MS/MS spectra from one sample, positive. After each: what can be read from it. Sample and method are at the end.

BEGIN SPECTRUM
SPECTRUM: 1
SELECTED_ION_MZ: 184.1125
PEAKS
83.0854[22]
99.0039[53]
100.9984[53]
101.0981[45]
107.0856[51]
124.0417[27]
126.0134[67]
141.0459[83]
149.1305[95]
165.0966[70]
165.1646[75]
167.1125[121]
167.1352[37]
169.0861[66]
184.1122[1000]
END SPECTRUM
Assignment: Not annotated. RT 350 s.

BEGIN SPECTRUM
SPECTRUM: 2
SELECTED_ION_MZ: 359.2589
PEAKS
105.0368[85]
108.0895[109]
217.1287[98]
231.1796[88]
245.2244[90] [C18H29+]
255.1747[108] [C18H23O+]
257.1915[120] [C18H25O+]
283.2068[103] [C20H27O+ loss of C3H8O2]
286.2207[82]
323.2426[268]
325.2504[161]
339.2337[189]
340.2341[113]
341.2506[1000] [C23H33O2+ loss of H2O]
342.2563[376]
343.2722[95]
357.1733[122]
357.2707[85]
END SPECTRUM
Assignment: Ion formula probably C23H35O3+. RT 330 s.

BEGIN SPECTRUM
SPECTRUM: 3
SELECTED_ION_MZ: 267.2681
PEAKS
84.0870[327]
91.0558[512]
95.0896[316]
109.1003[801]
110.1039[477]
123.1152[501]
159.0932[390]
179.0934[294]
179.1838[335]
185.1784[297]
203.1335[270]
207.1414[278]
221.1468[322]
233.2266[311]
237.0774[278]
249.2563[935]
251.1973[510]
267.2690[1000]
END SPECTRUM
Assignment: Ion formula probably C18H35O+. Some main peaks are unassigned, so the spectrum may be mixed. RT 337 s.

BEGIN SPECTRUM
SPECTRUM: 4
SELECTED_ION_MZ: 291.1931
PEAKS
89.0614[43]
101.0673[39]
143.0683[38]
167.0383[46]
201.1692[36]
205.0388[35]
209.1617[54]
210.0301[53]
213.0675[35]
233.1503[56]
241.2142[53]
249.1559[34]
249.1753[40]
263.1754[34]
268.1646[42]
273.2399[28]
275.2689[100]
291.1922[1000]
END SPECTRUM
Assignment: Ion formula probably C16H28NaO3+. This ion alone may not settle the call. RT 347 s.

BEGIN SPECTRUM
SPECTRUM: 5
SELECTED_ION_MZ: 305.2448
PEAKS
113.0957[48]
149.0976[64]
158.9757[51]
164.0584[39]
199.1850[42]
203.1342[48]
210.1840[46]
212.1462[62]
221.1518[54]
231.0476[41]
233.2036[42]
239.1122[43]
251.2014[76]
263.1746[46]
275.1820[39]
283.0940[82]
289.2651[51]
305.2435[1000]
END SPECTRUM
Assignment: Ion formula probably C18H34NaO2+. This ion alone may not settle the call. RT 341 s.

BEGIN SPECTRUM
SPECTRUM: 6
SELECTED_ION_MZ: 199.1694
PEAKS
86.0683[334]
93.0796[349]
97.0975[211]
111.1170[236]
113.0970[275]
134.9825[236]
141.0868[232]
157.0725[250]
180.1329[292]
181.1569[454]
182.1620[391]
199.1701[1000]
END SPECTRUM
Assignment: Composition C12H23O2+; not identified further. RT 344 s.

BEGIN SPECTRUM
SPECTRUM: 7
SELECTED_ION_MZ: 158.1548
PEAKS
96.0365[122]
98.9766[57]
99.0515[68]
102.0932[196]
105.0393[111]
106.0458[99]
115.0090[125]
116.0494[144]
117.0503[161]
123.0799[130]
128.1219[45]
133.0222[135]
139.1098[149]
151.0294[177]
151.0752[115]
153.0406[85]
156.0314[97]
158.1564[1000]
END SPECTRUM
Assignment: Neutral losses: C4H8 to 102.0932. Small ions: 102.0932 C5H12NO+. RT 343 s.

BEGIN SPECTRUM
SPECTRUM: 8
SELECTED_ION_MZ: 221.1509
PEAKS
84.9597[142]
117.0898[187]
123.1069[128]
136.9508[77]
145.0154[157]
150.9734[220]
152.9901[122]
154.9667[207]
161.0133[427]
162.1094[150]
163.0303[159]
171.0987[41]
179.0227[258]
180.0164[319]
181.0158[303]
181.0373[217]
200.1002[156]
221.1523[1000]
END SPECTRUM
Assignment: Composition C12H22NaO2+; not identified further. This ion alone may not settle the call. Some main peaks are unassigned, so the spectrum may be mixed. RT 343 s.

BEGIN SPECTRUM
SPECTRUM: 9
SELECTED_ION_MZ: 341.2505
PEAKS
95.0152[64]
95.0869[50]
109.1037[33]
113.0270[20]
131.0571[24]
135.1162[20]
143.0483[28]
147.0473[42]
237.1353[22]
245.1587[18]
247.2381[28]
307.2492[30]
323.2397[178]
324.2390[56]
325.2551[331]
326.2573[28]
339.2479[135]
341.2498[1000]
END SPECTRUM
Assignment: Neutral losses: H2O to 323.2397. Small ions: 95.0869 C7H11+. RT 338 s.

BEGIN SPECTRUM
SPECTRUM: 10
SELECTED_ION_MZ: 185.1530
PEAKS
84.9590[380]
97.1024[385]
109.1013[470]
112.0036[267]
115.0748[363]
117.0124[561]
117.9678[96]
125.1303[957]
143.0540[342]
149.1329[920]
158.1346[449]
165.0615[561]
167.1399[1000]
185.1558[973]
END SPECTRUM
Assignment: C11H21O2+; most likely C11H20O2 as [M+H]+. No structure assigned. RT 335 s.

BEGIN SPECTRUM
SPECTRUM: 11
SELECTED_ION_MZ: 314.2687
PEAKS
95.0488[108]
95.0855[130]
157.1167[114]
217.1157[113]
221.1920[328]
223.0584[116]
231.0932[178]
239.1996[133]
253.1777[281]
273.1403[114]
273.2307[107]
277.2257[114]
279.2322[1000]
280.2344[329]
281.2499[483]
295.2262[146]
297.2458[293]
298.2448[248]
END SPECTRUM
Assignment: Ion formula probably C18H36NO3+. RT 338 s.

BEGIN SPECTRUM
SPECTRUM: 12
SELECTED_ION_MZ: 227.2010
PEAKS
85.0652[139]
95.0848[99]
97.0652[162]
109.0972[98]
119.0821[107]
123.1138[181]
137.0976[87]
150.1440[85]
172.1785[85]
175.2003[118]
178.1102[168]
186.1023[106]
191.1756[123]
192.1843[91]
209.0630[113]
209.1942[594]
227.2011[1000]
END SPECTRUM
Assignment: Ion formula probably C14H27O2+. RT 340 s.

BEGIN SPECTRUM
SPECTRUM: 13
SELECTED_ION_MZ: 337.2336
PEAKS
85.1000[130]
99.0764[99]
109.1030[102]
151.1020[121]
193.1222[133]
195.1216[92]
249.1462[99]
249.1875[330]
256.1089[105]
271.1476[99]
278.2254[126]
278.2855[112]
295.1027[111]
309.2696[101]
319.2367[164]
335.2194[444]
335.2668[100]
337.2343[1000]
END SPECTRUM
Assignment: Small ions: 109.1030 C8H13+, 85.1000 C6H13+. RT 335 s.

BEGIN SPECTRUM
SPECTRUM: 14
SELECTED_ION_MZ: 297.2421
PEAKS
95.0508[90] [C6H7O+]
95.0828[95]
109.1027[111] [C8H13+]
113.1352[94]
121.1008[133] [C9H13+]
149.0199[92]
149.1019[87]
151.1467[130] [C11H19+]
162.1181[101]
197.1603[87]
219.2054[107]
263.2319[88]
279.2308[1000] [C18H31O2+ loss of H2O]
280.2391[221]
282.2758[251]
295.2222[102]
295.3175[472]
297.2421[296] [C18H33O3+ (precursor)]
END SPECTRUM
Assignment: Ion formula probably C18H33O3+. RT 348 s.

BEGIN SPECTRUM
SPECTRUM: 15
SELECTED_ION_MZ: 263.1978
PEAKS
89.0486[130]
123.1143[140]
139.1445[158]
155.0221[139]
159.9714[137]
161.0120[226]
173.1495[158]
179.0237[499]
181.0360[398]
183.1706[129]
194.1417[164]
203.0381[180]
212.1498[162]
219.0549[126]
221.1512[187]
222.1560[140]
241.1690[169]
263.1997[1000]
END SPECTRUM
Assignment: Ion formula probably C15H28NaO2+. This ion alone may not settle the call. Some main peaks are unassigned, so the spectrum may be mixed. RT 345 s.

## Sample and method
Instrument: maXis
Method: C18 reverse phase, ESI positive, maXis
Run type: blank
Study: Shiseido skin samples
Repository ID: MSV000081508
